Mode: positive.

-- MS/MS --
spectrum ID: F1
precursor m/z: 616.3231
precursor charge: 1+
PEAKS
pico 60.0809 intens. 16 = C3H10N+,
pico 71.0727 intens. 6,
pico 86.0962 intens. 49 = C5H12N+,
pico 95.0291 intens. 3,
pico 98.9841 intens. 4,
pico 104.1068 intens. 100 = C5H14NO+,
pico 124.9996 intens. 34 = C2H6O4P+,
pico 184.0732 intens. 79,
pico 598.3065 intens. 4,
pico 616.3220 intens. 34 = C30H51NO10P+ (precursor)
Assignment: A weak lead: LPC 22:6;O3, C30H50NO10P, [M+H]+. Confidence 0.67. It comes off at 362 s.

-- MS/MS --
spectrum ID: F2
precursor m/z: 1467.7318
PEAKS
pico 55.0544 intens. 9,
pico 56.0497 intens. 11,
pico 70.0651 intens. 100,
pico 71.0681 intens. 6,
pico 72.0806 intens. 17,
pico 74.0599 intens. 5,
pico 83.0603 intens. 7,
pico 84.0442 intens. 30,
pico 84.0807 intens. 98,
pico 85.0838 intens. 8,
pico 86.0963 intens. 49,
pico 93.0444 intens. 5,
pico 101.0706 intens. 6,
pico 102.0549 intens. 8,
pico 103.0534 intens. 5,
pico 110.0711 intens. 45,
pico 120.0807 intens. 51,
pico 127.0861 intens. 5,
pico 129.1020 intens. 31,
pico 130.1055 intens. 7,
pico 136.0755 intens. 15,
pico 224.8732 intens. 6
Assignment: Low-mass fragments fit 136.0755 C8H10NO+, 129.1020 C6H13N2O+, 120.0807 C8H10N+, 110.0711 C5H8N3+, 102.0549 C4H8NO2+, 101.0706 C4H9N2O+, 93.0444 C5H5N2+, 86.0963 C5H12N+, 84.0807 C5H10N+, 84.0442 C4H6NO+, 83.0603 C4H7N2+, 74.0599 C3H8NO+, 72.0806 C4H10N+, 70.0651 C4H8N+, 56.0497 C3H6N+, 55.0544 C4H7+. No confident formula. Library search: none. It comes off at 367 s.

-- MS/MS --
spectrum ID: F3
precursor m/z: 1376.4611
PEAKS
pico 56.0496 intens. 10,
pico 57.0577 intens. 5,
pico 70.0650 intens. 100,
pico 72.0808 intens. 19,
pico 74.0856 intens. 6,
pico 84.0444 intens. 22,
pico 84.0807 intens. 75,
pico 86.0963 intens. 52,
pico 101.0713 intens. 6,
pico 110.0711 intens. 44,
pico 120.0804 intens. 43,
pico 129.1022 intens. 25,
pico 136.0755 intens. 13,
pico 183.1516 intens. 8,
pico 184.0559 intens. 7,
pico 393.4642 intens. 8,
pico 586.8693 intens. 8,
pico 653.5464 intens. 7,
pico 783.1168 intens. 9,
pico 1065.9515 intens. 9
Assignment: Low-mass fragments fit 136.0755 C8H10NO+, 129.1022 C6H13N2O+, 120.0804 C8H10N+, 110.0711 C5H8N3+, 101.0713 C4H9N2O+, 86.0963 C5H12N+, 84.0807 C5H10N+, 84.0444 C4H6NO+, 72.0808 C4H10N+, 70.0650 C4H8N+, 56.0496 C3H6N+. No confident formula. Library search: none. It comes off at 368 s.

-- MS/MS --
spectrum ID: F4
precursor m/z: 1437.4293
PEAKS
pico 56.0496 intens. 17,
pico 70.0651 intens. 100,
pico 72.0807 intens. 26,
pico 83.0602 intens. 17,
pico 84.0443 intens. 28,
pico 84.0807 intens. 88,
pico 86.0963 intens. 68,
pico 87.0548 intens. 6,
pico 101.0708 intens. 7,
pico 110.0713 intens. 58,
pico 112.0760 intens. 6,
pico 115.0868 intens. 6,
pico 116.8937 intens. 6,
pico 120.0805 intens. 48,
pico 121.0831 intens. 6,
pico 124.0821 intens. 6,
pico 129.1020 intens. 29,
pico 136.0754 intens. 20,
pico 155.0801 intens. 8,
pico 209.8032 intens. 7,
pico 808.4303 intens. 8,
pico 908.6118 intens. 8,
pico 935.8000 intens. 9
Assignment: Low-mass fragments fit 136.0754 C8H10NO+, 129.1020 C6H13N2O+, 120.0805 C8H10N+, 115.0868 C5H11N2O+, 112.0760 C6H10NO+, 110.0713 C5H8N3+, 101.0708 C4H9N2O+, 87.0548 C3H7N2O+, 86.0963 C5H12N+, 84.0807 C5H10N+, 84.0443 C4H6NO+, 83.0602 C4H7N2+, 72.0807 C4H10N+, 70.0651 C4H8N+, 56.0496 C3H6N+. No confident formula. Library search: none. It comes off at 351 s.

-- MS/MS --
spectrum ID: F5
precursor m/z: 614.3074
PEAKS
pico 60.0809 intens. 16 = C3H10N+,
pico 71.0729 intens. 7,
pico 86.0963 intens. 48 = C5H12N+,
pico 98.9841 intens. 3,
pico 104.1068 intens. 100 = C5H14NO+,
pico 124.9998 intens. 21 = C2H6O4P+,
pico 184.0731 intens. 67,
pico 485.1400 intens. 4,
pico 495.1459 intens. 5,
pico 496.1566 intens. 9,
pico 499.1590 intens. 3,
pico 513.1360 intens. 8,
pico 526.1446 intens. 7,
pico 527.1536 intens. 4,
pico 528.1607 intens. 8,
pico 554.1379 intens. 5,
pico 555.1670 intens. 15,
pico 572.1489 intens. 16,
pico 614.3074 intens. 27 = C30H49NO10P+ (precursor)
Assignment: Ion formula probably C30H49NO10P+. Likely class: Glycerophospholipids. Confidence 0.90. It comes off at 377 s.

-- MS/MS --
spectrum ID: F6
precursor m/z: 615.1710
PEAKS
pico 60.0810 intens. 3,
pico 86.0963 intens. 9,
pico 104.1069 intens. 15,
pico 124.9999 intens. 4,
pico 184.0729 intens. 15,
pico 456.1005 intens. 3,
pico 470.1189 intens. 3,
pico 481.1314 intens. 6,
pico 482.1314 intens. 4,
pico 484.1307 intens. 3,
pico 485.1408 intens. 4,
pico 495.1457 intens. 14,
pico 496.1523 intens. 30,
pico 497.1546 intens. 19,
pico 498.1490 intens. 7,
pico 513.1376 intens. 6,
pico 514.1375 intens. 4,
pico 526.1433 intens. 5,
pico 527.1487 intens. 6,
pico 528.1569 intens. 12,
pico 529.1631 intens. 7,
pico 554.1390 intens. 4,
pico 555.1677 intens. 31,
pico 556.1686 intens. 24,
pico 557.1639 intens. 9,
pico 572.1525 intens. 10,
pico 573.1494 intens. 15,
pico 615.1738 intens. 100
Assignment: Low-mass fragments fit 104.1069 C5H14NO+, 86.0963 C5H12N+, 60.0810 C3H10N+. No confident formula. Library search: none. It comes off at 373 s.

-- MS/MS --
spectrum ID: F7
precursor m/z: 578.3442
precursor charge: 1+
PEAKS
pico 60.0809 intens. 17 = C3H10N+,
pico 71.0728 intens. 6,
pico 86.0962 intens. 48 = C5H12N+,
pico 104.1068 intens. 100 = C5H14NO+,
pico 124.9997 intens. 27 = C2H6O4P+,
pico 184.0731 intens. 88,
pico 478.2550 intens. 11 = C22H41NO8P+,
pico 560.3341 intens. 8 = C28H51NO8P+ loss of H2O,
pico 578.3439 intens. 16 = C28H53NO9P+ (precursor)
Assignment: Probably PC 20:2;O, C28H52NO9P, as [M+H]+. Confidence 0.83. It comes off at 363 s.

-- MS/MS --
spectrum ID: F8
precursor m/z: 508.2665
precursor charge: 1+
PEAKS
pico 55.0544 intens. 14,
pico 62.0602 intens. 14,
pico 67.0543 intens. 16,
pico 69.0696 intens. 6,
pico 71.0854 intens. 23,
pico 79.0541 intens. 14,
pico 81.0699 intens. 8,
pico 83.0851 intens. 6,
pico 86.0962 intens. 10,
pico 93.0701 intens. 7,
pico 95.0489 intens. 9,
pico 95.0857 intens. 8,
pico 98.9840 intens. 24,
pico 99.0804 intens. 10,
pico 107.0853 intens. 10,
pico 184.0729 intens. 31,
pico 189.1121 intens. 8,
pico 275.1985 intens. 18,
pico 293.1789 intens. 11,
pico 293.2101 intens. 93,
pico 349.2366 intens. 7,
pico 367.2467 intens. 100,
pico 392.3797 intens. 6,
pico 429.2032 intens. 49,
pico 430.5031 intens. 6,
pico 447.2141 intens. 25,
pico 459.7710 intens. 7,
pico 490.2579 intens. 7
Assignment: Losses from the precursor: C2H8NO4P to 367.2467. Low-mass fragments fit 107.0853 C8H11+, 99.0804 C6H11O+, 95.0857 C7H11+, 95.0489 C6H7O+, 93.0701 C7H9+, 86.0962 C5H12N+, 83.0851 C6H11+, 81.0699 C6H9+, 79.0541 C6H7+, 71.0854 C5H11+, 69.0696 C5H9+, 67.0543 C5H7+, 62.0602 C2H8NO+, 55.0544 C4H7+. Formula candidates: C28H39NNaO6+ (score 0.44, explains 96%). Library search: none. It comes off at 355 s.

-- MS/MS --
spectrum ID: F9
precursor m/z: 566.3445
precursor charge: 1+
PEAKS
pico 60.0808 intens. 16 = C3H10N+,
pico 71.0727 intens. 5,
pico 86.0963 intens. 55 = C5H12N+,
pico 98.9840 intens. 4,
pico 104.1068 intens. 100 = C5H14NO+,
pico 124.9997 intens. 26 = C2H6O4P+,
pico 184.0731 intens. 87,
pico 511.5444 intens. 3,
pico 516.3078 intens. 31 = C26H47NO7P+ loss of CH6O2,
pico 534.3193 intens. 10 = C26H49NO8P+ loss of CH4O
Assignment: A weak lead: PC 19:1;O, C27H52NO9P, [M+H]+. Confidence 0.85. It comes off at 354 s.

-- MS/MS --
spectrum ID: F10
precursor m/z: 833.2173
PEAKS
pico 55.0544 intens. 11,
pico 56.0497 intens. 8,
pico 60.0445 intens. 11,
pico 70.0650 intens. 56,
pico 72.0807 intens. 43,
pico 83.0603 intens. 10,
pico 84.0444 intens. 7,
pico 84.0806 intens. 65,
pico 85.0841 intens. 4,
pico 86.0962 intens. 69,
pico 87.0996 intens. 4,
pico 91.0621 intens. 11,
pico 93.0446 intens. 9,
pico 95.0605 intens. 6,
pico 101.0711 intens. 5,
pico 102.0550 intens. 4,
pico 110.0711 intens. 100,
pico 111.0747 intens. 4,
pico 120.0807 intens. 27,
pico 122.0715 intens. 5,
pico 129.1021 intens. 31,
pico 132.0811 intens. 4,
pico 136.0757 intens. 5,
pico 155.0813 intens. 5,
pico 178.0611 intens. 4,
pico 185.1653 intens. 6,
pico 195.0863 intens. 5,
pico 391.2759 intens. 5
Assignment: Low-mass fragments fit 136.0757 C8H10NO+, 129.1021 C6H13N2O+, 122.0715 C6H8N3+, 120.0807 C8H10N+, 110.0711 C5H8N3+, 95.0605 C5H7N2+, 93.0446 C5H5N2+, 86.0962 C5H12N+, 84.0806 C5H10N+, 84.0444 C4H6NO+, 83.0603 C4H7N2+, 72.0807 C4H10N+, 70.0650 C4H8N+, 60.0445 C2H6NO+, 56.0497 C3H6N+, 55.0544 C4H7+. No confident formula. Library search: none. It comes off at 362 s.

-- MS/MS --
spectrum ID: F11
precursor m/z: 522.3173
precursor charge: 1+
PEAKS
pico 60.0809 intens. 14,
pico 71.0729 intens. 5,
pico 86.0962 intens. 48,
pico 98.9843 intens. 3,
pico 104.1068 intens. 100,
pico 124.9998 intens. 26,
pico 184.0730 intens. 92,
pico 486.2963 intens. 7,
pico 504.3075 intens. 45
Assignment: Losses from the precursor: H2O to 504.3075. Formula candidates: C25H49NO8P+ (score 0.74, explains 97%). The first would be C25H48NO8P as [M+H]+. Assuming C25H49NO8P+: main product ions: 504.3075 C25H47NO7P+, 486.2963 C25H45NO6P+, 124.9998 C2H6O4P+, 104.1068 C5H14NO+, 86.0962 C5H12N+, 60.0809 C3H10N+. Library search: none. It comes off at 358 s.

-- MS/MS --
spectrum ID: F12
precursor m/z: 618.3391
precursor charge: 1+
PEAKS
pico 60.0810 intens. 15 = C3H10N+,
pico 71.0732 intens. 6,
pico 86.0963 intens. 55 = C5H12N+,
pico 91.0618 intens. 6,
pico 98.9843 intens. 4,
pico 104.1069 intens. 100 = C5H14NO+,
pico 124.9996 intens. 24 = C2H6O4P+,
pico 184.0731 intens. 92,
pico 240.0988 intens. 4 = C8H19NO5P+,
pico 258.1094 intens. 16 = C8H21NO6P+,
pico 342.1312 intens. 8 = C12H25NO8P+,
pico 564.3028 intens. 4,
pico 582.3250 intens. 5,
pico 600.3345 intens. 11,
pico 618.3392 intens. 14 = C30H53NO10P+ (precursor)
Assignment: Likely formula C30H52NO10P ([M+H]+, ion C30H53NO10P+). Likely class: Glycerophospholipids. Confidence 0.75. It comes off at 354 s.

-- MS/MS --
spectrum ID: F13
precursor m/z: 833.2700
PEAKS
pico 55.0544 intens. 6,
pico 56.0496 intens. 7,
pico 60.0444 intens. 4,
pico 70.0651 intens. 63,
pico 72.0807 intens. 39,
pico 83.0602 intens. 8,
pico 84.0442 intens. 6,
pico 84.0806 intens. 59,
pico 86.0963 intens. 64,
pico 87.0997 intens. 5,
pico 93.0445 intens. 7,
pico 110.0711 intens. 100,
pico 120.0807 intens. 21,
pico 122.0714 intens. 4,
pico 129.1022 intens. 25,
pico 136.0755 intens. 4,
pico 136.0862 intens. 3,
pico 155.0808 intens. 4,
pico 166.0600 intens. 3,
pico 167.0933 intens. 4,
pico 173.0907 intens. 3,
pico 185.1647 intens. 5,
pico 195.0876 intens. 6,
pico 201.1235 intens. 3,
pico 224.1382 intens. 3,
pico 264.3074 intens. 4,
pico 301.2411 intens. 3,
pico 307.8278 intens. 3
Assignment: Low-mass fragments fit 129.1022 C6H13N2O+, 120.0807 C8H10N+, 110.0711 C5H8N3+, 93.0445 C5H5N2+, 86.0963 C5H12N+, 84.0806 C5H10N+, 84.0442 C4H6NO+, 83.0602 C4H7N2+, 72.0807 C4H10N+, 70.0651 C4H8N+, 56.0496 C3H6N+, 55.0544 C4H7+. No confident formula. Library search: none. It comes off at 355 s.

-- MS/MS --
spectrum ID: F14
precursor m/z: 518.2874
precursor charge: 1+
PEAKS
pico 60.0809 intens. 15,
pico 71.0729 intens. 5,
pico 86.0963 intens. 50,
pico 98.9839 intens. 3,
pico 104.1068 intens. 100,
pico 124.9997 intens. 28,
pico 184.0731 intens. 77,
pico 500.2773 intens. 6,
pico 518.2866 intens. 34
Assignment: Formula candidates: C25H45NO8P+ (score 0.89, explains 96%). The first would be C25H44NO8P as [M+H]+. Assuming C25H45NO8P+: main product ions: 500.2773 C25H43NO7P+, 124.9997 C2H6O4P+, 104.1068 C5H14NO+, 86.0963 C5H12N+, 60.0809 C3H10N+. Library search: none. It comes off at 351 s.

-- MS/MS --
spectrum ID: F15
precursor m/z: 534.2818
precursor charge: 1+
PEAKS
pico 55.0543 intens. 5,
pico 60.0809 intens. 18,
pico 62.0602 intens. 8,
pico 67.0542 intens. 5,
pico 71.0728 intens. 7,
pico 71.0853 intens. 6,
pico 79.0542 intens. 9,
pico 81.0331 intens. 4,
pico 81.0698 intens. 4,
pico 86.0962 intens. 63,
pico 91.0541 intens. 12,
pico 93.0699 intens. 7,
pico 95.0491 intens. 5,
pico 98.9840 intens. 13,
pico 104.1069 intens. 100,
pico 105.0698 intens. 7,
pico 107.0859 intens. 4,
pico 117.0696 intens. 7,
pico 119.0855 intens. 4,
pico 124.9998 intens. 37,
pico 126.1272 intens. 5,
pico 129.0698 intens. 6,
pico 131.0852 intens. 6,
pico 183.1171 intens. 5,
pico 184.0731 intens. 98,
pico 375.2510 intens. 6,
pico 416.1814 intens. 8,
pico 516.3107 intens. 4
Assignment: Formula candidates: C25H45NO9P+ (score 0.58, explains 97%). The first would be C25H44NO9P as [M+H]+. Assuming C25H45NO9P+: fragments: 416.1814 C19H31NO7P+, 183.1171 C14H15+, 131.0852 C10H11+, 129.0698 C10H9+, 126.1272 C8H16N+, 124.9998 C2H6O4P+, 117.0696 C9H9+, 107.0859 C8H11+, 105.0698 C8H9+, 104.1069 C5H14NO+, 98.9840 H4O4P+, 95.0491 C6H7O+, 93.0699 C7H9+, 91.0541 C7H7+, 86.0962 C5H12N+, 81.0698 C6H9+, 79.0542 C6H7+, 71.0853 C5H11+, 67.0542 C5H7+, 62.0602 C2H8NO+, 60.0809 C3H10N+, 55.0543 C4H7+. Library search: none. It comes off at 353 s.

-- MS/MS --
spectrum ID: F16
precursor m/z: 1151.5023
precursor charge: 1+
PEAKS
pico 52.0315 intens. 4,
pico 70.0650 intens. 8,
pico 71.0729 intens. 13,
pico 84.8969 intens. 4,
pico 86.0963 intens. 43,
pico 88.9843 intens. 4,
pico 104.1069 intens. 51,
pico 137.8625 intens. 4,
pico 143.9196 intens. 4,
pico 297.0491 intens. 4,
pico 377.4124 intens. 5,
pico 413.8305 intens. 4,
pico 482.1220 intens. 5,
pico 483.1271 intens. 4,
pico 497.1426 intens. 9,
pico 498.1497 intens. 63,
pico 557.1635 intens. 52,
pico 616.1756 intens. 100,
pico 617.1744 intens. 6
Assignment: Low-mass fragments fit 104.1069 C5H14NO+, 86.0963 C5H12N+, 70.0650 C4H8N+. No confident formula. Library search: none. It comes off at 371 s.

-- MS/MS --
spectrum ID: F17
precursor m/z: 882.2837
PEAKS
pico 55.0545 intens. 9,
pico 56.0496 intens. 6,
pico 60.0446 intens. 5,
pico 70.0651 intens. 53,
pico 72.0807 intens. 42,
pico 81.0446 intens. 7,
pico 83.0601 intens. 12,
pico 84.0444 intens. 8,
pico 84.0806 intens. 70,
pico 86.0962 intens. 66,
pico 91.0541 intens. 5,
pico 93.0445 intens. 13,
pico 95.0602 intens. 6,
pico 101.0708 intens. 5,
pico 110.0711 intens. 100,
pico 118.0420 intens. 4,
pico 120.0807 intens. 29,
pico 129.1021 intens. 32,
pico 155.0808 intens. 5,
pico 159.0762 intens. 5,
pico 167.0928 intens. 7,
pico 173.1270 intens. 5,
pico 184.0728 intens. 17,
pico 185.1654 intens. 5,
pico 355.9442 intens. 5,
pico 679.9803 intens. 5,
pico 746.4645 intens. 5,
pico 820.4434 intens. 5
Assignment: Low-mass fragments fit 167.0928 C7H11N4O+, 159.0762 C6H11N2O3+, 129.1021 C6H13N2O+, 120.0807 C8H10N+, 110.0711 C5H8N3+, 95.0602 C5H7N2+, 93.0445 C5H5N2+, 86.0962 C5H12N+, 84.0806 C5H10N+, 84.0444 C4H6NO+, 83.0601 C4H7N2+, 81.0446 C4H5N2+, 72.0807 C4H10N+, 70.0651 C4H8N+, 56.0496 C3H6N+, 55.0545 C4H7+. No confident formula. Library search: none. It comes off at 372 s.

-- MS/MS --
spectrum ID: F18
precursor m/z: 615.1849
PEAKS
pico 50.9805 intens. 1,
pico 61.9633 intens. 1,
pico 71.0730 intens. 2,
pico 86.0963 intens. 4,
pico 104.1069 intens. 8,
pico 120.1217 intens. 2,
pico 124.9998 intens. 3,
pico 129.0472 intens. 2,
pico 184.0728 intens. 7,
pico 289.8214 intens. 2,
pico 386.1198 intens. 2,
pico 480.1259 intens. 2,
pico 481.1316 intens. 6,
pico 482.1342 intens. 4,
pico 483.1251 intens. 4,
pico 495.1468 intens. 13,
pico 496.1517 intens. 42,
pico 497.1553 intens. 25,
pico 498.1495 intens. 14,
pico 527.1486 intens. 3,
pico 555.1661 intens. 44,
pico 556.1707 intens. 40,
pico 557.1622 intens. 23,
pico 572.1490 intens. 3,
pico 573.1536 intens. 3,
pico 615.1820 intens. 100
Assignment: Low-mass fragments fit 104.1069 C5H14NO+, 86.0963 C5H12N+. No confident formula. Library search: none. It comes off at 370 s.

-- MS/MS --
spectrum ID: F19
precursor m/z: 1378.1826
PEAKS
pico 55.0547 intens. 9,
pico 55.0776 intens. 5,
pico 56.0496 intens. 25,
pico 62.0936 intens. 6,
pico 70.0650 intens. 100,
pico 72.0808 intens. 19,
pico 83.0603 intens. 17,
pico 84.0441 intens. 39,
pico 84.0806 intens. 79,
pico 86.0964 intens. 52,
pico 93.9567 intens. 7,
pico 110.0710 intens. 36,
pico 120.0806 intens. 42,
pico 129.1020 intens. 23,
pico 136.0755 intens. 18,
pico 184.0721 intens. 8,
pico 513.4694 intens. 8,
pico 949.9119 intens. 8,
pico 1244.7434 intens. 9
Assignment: Low-mass fragments fit 136.0755 C8H10NO+, 129.1020 C6H13N2O+, 120.0806 C8H10N+, 110.0710 C5H8N3+, 86.0964 C5H12N+, 84.0806 C5H10N+, 84.0441 C4H6NO+, 83.0603 C4H7N2+, 72.0808 C4H10N+, 70.0650 C4H8N+, 56.0496 C3H6N+, 55.0547 C4H7+. No confident formula. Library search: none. It comes off at 364 s.

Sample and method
Sample origin: Mus musculus
MS platform: Q Exactive
Study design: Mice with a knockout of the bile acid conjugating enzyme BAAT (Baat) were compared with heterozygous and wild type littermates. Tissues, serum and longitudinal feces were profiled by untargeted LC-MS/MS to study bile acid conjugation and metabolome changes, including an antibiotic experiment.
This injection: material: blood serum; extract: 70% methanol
Project: BAAT knockout mouse metabolome
Repository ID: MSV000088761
